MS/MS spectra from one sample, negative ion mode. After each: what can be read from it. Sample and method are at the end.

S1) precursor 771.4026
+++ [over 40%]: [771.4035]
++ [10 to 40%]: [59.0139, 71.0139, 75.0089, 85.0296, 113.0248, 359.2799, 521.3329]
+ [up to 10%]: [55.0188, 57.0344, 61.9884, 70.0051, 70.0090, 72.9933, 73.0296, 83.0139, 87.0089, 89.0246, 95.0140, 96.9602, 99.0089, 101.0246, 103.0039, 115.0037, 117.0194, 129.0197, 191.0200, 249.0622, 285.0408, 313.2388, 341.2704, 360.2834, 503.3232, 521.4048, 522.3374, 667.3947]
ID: Small ions: 129.0197 C5H5O4-, 117.0194 C4H5O4-, 115.0037 C4H3O4-, 113.0248 C5H5O3-, 103.0039 C3H3O4-, 101.0246 C4H5O3-, 99.0089 C4H3O3-, 95.0140 C5H3O2-, 89.0246 C3H5O3-, 87.0089 C3H3O3-, 85.0296 C4H5O2-, 83.0139 C4H3O2-, 75.0089 C2H3O3-, 73.0296 C3H5O2-, 72.9933 C2HO3-, 71.0139 C3H3O2-, 59.0139 C2H3O2-, 57.0344 C3H5O-, 55.0188 C3H3O-. Commonly read as 113.0248 (hexuronic acid or hexose fragment), 89.0246 (lactate), though other structures fit. Collision energy 27.5.

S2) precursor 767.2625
+++ [over 40%]: [59.0139 [C2H3O2-], 767.2622 [C32H47O21- (precursor)]]
++ [10 to 40%]: [71.0139 [C3H3O2-], 75.0088 [C2H3O3-], 85.0296 [C4H5O2-], 99.0089 [C4H3O3-], 113.0247 [C5H5O3-], 249.0617 [C9H13O8-], 267.0721 [C9H15O9-]]
+ [up to 10%]: [57.0346 [C3H5O-], 68.9982 [C3HO2-], 72.9932 [C2HO3-], 73.0296 [C3H5O2-], 87.0088 [C3H3O3-], 89.0244 [C3H5O3-], 95.0141 [C5H3O2-], 96.9601, 101.0244 [C4H5O3-], 103.0038 [C3H3O4-], 115.0037 [C4H3O4-], 117.0196 [C4H5O4-], 129.0190 [C5H5O4-], 161.1330 [C12H17-], 187.1130 [C13H15O-], 205.0720 [C8H13O6-], 205.1229 [C13H17O2-], 207.1028 [C12H15O3-], 223.1330, 231.0508 [C9H11O7-], 517.1909, 591.2286, 749.2499]
ID: C32H47O21-; most likely C32H48O21 as [M-H]-. No structure assigned. Collision energy 27.5.

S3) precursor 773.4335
+++ [over 40%]: [209.1184 [C12H17O3-], 327.2178 [C18H31O5-]]
++ [10 to 40%]: [96.9602, 171.1029 [C9H15O3-], 211.1342 [C12H19O3-], 227.1291 [C12H19O4-], 253.0930 [C9H17O8-]]
+ [up to 10%]: [59.0139 [C2H3O2-], 71.0139 [C3H3O2-], 83.0503 [C5H7O-], 85.0296 [C4H5O2-], 101.0246 [C4H5O3-], 163.1131 [C11H15O-], 210.1218, 229.1445 [C12H21O4-], 235.0824 [C9H15O7-], 309.2077 [C18H29O4-], 328.2215]
ID: Ion formula probably C39H65O15-. Collision energy 27.5.

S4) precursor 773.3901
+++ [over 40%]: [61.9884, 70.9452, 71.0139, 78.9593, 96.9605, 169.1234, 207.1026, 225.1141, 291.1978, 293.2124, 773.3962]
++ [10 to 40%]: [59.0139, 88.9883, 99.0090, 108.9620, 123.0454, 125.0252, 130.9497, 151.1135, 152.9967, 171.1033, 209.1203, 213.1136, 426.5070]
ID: Small ions: 171.1033 C9H15O3-, 169.1234 C10H17O2-, 151.1135 C10H15O-, 123.0454 C7H7O2-, 99.0090 C4H3O3-, 71.0139 C3H3O2-, 59.0139 C2H3O2-. Collision energy 27.5.

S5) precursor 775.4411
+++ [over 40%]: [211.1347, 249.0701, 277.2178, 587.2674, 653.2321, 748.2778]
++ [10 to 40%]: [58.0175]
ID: Tentatively the lipid PI 30:3 (C39H69O13P, [M-H]-). Collision energy 27.5.

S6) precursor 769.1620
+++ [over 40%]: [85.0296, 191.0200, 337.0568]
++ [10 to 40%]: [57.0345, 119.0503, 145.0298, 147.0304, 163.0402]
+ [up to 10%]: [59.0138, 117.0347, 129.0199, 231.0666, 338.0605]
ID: Small ions: 147.0304 C5H7O5-, 129.0199 C5H5O4-, 85.0296 C4H5O2-, 59.0138 C2H3O2-, 57.0345 C3H5O-. Collision energy 27.5.

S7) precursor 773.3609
+++ [over 40%]: [59.0139 [C2H3O2-], 387.1665 [C18H27O9-]]
++ [10 to 40%]: [71.0139 [C3H3O2-], 85.0296 [C4H5O2-], 223.0626]
+ [up to 10%]: [89.0246 [C3H5O3-], 101.0246 [C4H5O3-], 113.0246 [C5H5O3-], 140.0720, 149.0251 [C8H5O3-], 164.0470, 193.0514 [C10H9O4-], 207.1032 [C12H15O3-], 208.0374, 224.0651, 388.1709]
ID: Ion formula probably C37H57O17-. Collision energy 27.5.

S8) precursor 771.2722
+++ [over 40%]: [59.0139 [C2H3O2-]]
++ [10 to 40%]: [71.0139 [C3H3O2-], 269.1033 [C13H17O6-]]
+ [up to 10%]: [73.0296 [C3H5O2-], 85.0296 [C4H5O2-], 101.0246 [C4H5O3-], 113.0247 [C5H5O3-], 161.0459 [C6H9O5-], 311.1141 [C15H19O7-]]
ID: C35H47O19-; most likely C34H46O17 as [M+HCOO]-. No structure assigned. Collision energy 27.5.

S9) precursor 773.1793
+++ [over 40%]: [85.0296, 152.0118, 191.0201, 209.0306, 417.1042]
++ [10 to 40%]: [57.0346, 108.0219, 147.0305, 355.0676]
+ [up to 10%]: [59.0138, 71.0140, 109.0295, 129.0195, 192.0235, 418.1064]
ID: Small ions: 147.0305 C5H7O5-, 109.0295 C6H5O2-, 85.0296 C4H5O2-, 71.0140 C3H3O2-, 59.0138 C2H3O2-, 57.0346 C3H5O-. Collision energy 27.5.

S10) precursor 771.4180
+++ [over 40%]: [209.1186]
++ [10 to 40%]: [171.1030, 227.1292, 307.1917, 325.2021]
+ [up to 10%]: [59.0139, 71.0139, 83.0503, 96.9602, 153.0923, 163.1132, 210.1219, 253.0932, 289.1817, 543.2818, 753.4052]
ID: Small ions: 171.1030 C9H15O3-, 153.0923 C9H13O2-, 83.0503 C5H7O-, 59.0139 C2H3O2-. Collision energy 27.5.

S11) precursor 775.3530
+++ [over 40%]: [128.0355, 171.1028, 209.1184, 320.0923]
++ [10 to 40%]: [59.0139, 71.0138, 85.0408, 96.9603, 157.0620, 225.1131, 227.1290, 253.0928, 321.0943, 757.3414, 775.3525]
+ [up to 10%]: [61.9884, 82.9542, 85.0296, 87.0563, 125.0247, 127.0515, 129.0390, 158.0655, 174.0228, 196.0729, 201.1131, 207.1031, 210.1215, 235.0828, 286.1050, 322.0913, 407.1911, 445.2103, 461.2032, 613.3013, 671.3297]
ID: Mass differences fit H2O to 757.3414. Small ions: 171.1028 C9H15O3-, 157.0620 C6H9N2O3-, 128.0355 C5H6NO3-, 127.0515 C5H7N2O2-, 125.0247 C6H5O3-, 87.0563 C3H7N2O-, 85.0408 C3H5N2O-, 85.0296 C4H5O2-, 71.0138 C3H3O2-, 59.0139 C2H3O2-. Collision energy 27.5.

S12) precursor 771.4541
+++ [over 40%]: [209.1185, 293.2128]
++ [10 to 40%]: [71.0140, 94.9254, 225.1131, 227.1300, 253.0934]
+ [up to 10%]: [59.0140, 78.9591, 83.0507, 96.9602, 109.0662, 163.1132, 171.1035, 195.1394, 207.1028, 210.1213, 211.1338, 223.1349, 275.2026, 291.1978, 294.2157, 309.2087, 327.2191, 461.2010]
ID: Small ions: 163.1132 C11H15O-, 71.0140 C3H3O2-, 59.0140 C2H3O2-. Collision energy 27.5.

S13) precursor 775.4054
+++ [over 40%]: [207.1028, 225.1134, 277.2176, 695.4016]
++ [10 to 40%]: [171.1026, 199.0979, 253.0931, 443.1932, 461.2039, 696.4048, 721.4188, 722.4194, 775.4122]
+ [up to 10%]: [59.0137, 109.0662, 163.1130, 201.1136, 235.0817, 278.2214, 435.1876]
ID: Small ions: 171.1026 C9H15O3-, 109.0662 C7H9O-, 59.0137 C2H3O2-. Collision energy 27.5.

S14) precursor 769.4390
+++ [over 40%]: [197.1186 [C11H17O3-], 277.2174 [C18H29O2-], 737.4124 [C39H61O13- (CH4O lost)], 769.4387 [C40H65O14- (precursor)]]
++ [10 to 40%]: [59.0139 [C2H3O2-], 71.0141 [C3H3O2-], 169.1236 [C10H17O2-], 209.1185 [C12H17O3-], 738.4150]
+ [up to 10%]: [61.9884, 75.0088 [C2H3O3-], 85.0296 [C4H5O2-], 99.0086 [C4H3O3-], 101.0246 [C4H5O3-], 113.0245 [C5H5O3-], 253.0931 [C9H17O8-], 278.2210]
ID: Ion formula probably C40H65O14-. Collision energy 27.5.

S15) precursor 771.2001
+++ [over 40%]: [271.0251, 299.0201, 301.0353 [C15H9O7-], 609.1462 [C27H29O16-], 771.1997 [C33H39O21- (precursor)]]
++ [10 to 40%]: [300.0268, 462.0810 [C21H18O12-•]]
+ [up to 10%]: [151.0041, 227.0359 [C13H7O4-], 243.0295 [C13H7O5-], 255.0300, 272.0286, 463.0871, 610.1487]
ID: Tentatively Quercetin 3-galactoside-7-neohesperidoside, CC1OC(OC2C(Oc3cc(O)c4c(=O)c(OC5OC(CO)C(O)C(O)C5O)c(-c5ccc(O)c(O)c5)oc4c3)OC(CO)C(O)C2O)C(O)C(O)C1O or a related isomer (C33H40O21, [M-H]-). Likely class: Flavonoids. Collision energy 27.5.
Chance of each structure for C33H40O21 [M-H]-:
- CC1OC(Oc2c(-c3ccc(O)c(O)c3)oc3cc(OC4OC(CO)C(O)C(O)C4O)cc(O)c3c2=O)C(OC2OC(CO)C(O)C(O)C2O)C(O)C1O 0.20
- CC1OC(OC2C(Oc3c(-c4ccc(O)c(O)c4)oc4cc(OC5OC(CO)C(O)C(O)C5O)cc(O)c4c3=O)OC(CO)C(O)C2O)C(O)C(O)C1O 0.15
- Quercetin 3-galactoside-7-neohesperidoside, CC1OC(OC2C(Oc3cc(O)c4c(=O)c(OC5OC(CO)C(O)C(O)C5O)c(-c5ccc(O)c(O)c5)oc4c3)OC(CO)C(O)C2O)C(O)C(O)C1O 0.13
- quercetin 3-rutinoside-7-galactoside, CC1OC(OCC2OC(Oc3c(-c4ccc(O)c(O)c4)oc4cc(OC5OC(CO)C(O)C(O)C5O)cc(O)c4c3=O)C(O)C(O)C2O)C(O)C(O)C1O 0.12
- other 0.40

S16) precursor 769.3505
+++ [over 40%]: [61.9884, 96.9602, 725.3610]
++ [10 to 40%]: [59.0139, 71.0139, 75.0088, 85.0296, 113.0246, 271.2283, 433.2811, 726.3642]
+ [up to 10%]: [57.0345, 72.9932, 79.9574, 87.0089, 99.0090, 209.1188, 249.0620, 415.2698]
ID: Mass differences fit CO2 to 725.3610. Small ions: 113.0246 C5H5O3-, 99.0090 C4H3O3-, 87.0089 C3H3O3-, 85.0296 C4H5O2-, 75.0088 C2H3O3-, 72.9932 C2HO3-, 71.0139 C3H3O2-, 59.0139 C2H3O2-. Commonly read as 113.0246 (hexuronic acid or hexose fragment), though other structures fit. Collision energy 27.5.

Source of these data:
Source given for the study: Rhynchosia volubilis
Mass spectrometer: Q Exactive
Data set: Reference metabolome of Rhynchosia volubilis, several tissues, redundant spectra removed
